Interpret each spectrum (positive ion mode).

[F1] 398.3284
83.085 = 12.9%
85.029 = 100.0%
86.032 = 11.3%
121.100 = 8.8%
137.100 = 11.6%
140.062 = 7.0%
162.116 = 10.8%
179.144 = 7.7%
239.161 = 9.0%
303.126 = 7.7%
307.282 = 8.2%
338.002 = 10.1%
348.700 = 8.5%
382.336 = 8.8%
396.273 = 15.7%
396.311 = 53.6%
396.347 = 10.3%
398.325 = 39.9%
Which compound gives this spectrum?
Best ion formula, uncertain: C23H44NO4+. Observed at 5.8 min.

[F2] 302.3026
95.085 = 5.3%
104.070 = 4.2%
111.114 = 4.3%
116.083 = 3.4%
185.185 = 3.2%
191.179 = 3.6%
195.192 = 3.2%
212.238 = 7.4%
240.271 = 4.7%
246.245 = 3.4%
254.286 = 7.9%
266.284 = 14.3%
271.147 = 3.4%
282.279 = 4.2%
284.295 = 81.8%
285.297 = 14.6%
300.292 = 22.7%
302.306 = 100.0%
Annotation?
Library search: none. Formula: undetermined. By mass alone: 104.070 C4H10NO2+, 95.085 C7H11+. Observed at 5.9 min.

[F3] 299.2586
81.070 = 24.2% = C6H9+
83.085 = 68.9% = C6H11+
95.086 = 28.6% = C7H11+
97.101 = 81.7% = C7H13+
109.101 = 22.9% = C8H13+
111.117 = 52.6% = C8H15+
123.117 = 23.3% = C9H15+
125.132 = 33.8% = C9H17+
133.101 = 21.4% = C10H13+
137.134 = 18.2% = C10H17+
147.118 = 23.2% = C11H15+
151.111 = 21.1% = C10H15O+
161.133 = 20.6% = C12H17+
179.142 = 28.9%
193.158 = 25.2%
245.228 = 67.5% = C18H29+ loss of 3 H2O
263.237 = 100.0% = C18H31O+ loss of 2 H2O
264.241 = 19.7%
What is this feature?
Ion formula C18H35O3+; adduct and structure open. (p = 1.00). Observed at 5.9 min.

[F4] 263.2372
81.070 = 16.1% = C6H9+
91.054 = 5.7% = C7H7+
95.086 = 15.2% = C7H11+
109.101 = 17.5% = C8H13+
121.102 = 6.1% = C9H13+
123.116 = 9.5%
133.102 = 12.1% = C10H13+
135.114 = 6.1%
147.118 = 7.3% = C11H15+
149.132 = 4.4% = C11H17+
151.148 = 7.9% = C11H19+
161.132 = 8.1% = C12H17+
163.150 = 4.8%
165.166 = 9.2%
179.178 = 4.4%
245.228 = 34.1% = C18H29+ loss of H2O
246.230 = 6.0%
263.238 = 100.0% = C18H31O+ precursor
Identity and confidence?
Ion C18H31O+, likely [M+H-H2O]+ of C18H32O2; structure open. Class: Fatty Acyls. (p = 0.81). Observed at 5.9 min.

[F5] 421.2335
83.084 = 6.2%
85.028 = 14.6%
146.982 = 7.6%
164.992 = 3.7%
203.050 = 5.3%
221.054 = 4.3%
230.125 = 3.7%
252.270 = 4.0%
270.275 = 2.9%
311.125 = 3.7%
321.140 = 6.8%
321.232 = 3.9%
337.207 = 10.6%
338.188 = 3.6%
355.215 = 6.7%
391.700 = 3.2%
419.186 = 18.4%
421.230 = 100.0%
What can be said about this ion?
Best ion formula, uncertain: C18H39NaO7P+. Observed at 5.9 min.

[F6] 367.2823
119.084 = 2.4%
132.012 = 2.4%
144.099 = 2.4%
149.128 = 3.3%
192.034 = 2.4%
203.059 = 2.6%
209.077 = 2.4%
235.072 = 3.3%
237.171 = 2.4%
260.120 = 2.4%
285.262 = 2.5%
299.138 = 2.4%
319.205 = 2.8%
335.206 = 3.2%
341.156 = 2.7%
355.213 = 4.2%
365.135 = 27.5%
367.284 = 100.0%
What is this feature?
Ion formula C20H40NaO4+; adduct and structure open. Another ion of the same compound would help confirm this. Observed at 6.0 min.

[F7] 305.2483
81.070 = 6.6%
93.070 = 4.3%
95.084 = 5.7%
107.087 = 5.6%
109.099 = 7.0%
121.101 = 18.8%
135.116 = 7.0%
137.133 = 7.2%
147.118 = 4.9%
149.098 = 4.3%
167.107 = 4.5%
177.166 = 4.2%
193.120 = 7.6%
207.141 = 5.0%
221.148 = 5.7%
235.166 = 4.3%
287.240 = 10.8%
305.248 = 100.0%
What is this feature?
Ion formula C20H33O2+; adduct and structure open. Observed at 6.0 min.

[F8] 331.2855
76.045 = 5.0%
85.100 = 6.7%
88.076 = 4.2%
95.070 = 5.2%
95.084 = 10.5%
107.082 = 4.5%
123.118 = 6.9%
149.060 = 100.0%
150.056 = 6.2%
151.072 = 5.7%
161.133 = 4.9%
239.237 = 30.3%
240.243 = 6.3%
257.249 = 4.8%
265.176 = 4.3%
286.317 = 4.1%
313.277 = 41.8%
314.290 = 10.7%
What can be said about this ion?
Ion C19H39O4+, likely [M+H]+ of C19H38O4; structure open. Observed at 6.0 min.

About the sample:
Organism: Homo sapiens
Acquired on: impact
Preparation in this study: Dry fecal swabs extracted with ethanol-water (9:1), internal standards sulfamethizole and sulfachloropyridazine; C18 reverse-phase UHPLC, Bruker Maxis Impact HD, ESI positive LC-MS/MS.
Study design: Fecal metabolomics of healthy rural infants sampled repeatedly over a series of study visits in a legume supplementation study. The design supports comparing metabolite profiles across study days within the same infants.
Time: day 0
Clinical group: healthy
Method: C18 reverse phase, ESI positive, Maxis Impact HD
Extract: ethanol-water (9:1)
Material: feces
Dataset: Malawi Legume Study
Keywords: Stool, metabolomics
Accession: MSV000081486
